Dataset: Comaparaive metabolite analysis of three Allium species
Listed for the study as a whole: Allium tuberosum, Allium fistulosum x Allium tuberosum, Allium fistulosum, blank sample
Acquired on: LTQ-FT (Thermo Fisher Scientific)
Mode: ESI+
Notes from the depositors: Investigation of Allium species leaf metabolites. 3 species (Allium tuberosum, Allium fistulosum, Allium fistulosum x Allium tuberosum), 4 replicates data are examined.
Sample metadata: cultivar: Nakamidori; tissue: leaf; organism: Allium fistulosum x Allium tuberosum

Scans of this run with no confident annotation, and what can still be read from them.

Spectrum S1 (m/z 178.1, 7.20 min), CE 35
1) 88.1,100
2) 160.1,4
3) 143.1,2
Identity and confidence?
Tentative composition C6H12NO3S+. This scan alone may not settle the call.

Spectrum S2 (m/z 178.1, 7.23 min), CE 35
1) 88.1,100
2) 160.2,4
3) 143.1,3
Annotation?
Tentative composition C6H12NO3S+. This scan alone may not settle the call.

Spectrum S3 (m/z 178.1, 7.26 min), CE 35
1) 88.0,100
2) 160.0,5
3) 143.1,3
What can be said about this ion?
Tentative composition C6H12NO3S+. This scan alone may not settle the call.

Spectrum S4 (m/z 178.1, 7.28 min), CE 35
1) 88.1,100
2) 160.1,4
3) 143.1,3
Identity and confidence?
Tentative composition C6H12NO3S+. This scan alone may not settle the call.

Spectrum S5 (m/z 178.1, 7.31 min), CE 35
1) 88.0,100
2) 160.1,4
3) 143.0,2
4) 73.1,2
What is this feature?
Tentative composition C6H12NO3S+. This scan alone may not settle the call. (p = 0.88).
Ranked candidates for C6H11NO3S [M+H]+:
2-amino-3-prop-2-enylsulfinylpropanoic acid, C=CC[S+]([O-])CC(N)C(=O)O (26%)
S-(1-Propenyl)-cysteine sulfoxide, CC=C[S+]([O-])CC(N)C(=O)O (8%)
other (66%)

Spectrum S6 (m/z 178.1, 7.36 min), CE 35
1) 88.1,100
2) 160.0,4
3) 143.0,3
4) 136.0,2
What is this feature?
Tentative composition C6H12NO3S+. This scan alone may not settle the call.

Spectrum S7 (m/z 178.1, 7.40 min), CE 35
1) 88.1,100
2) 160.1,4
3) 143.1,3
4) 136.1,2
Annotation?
Tentative composition C6H12NO3S+. This scan alone may not settle the call.

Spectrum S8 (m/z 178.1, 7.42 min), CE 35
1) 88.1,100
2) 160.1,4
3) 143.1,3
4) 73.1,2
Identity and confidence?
Tentative composition C6H12NO3S+. This scan alone may not settle the call. (p = 0.88)
